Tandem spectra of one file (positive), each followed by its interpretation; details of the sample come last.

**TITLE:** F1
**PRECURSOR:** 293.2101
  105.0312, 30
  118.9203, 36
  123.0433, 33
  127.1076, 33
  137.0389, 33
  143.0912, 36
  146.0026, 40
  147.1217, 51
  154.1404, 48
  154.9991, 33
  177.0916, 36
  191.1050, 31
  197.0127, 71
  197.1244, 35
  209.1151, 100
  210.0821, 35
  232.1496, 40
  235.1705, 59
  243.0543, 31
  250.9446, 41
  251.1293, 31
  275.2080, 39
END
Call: Best ion formula, uncertain: C18H29O3+. This scan alone may not settle the call. Observed at 3.7 min.

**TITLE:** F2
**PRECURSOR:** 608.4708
  89.0622, 11
  115.0768, 6
  133.0861, 6
  182.1250, 5
  309.2164, 7
  309.2792, 100 "C20H37O2+"
  310.2840, 15
  357.2672, 5
  401.2908, 9
  446.3093, 5
  455.1599, 6
  538.3254, 6
  569.3212, 6
  577.4015, 9
  591.4462, 10 "C32H63O9+ (NH3 lost)"
  592.4388, 6 "C31H62NO9+ (CH4 lost)"
  597.3734, 10
  597.8809, 17
  598.3770, 9
  605.4016, 9
  606.4894, 5
  608.4708, 25 "C32H66NO9+ (precursor)"
END
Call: Ion C32H66NO9+, likely [M+NH4]+ of C32H62O9; structure open. This scan alone may not settle the call. Estimated probability 0.89. Observed at 7.6 min.
Structure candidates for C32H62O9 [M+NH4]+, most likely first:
15% CCCCCCCCC=CCCCCCCCC(=O)OCCOCCOCCOCCOCCOCCOCCO (in silico)
85% other

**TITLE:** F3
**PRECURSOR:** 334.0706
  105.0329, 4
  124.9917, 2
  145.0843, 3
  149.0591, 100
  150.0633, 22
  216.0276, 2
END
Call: Formula candidates: C11H16N3O7S+, score 0.11. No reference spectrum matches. Observed at 12.8 min.

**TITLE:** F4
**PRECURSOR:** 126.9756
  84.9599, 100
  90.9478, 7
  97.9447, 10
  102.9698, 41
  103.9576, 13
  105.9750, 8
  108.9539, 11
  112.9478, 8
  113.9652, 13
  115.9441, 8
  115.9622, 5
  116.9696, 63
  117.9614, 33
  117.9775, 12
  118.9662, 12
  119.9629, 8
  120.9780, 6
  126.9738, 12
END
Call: Reads as inorganic or metal-containing ion. Estimated probability 0.80. Observed at 11.2 min.

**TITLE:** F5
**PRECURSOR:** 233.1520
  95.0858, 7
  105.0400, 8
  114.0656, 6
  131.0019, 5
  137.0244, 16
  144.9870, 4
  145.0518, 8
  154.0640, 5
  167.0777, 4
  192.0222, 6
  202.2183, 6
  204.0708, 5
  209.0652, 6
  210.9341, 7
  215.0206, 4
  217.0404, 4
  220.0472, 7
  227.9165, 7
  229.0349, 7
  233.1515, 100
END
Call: By mass alone: 95.0858 C7H11+. Formula: undetermined. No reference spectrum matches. Observed at 4.6 min.

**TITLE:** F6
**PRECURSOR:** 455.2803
  83.0864, 8
  95.0877, 7
  98.9838, 6 "H4O4P+"
  142.0265, 9
  155.0099, 100 "C3H8O5P+"
  173.0225, 20
  174.0231, 11
  209.1323, 7 "C16H17+"
  229.0465, 71 "C6H14O7P+"
  283.2800, 13
  313.2221, 8
  313.2734, 63 "C19H37O3+ (C2H7O5P lost)"
  314.2805, 10
  337.1028, 12
  381.2457, 12
  421.2867, 6
  436.2853, 15
  437.2882, 8
  439.2707, 11
  453.2132, 6
  453.2946, 6
  455.2828, 40
END
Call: [M+H]+ of C21H43O8P; a weak lead is CCCCCCCCCCCCCC(=O)OCC(O)COP(=O)(O)OCC(O)CC or something close to it. Likely class: Glycerophospholipids. Estimated probability 0.51. Observed at 5.7 min.

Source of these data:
Organism or sample type: Homo sapiens
Mass spectrometer: maXis
Material: feces
Title: Danone fermentation study
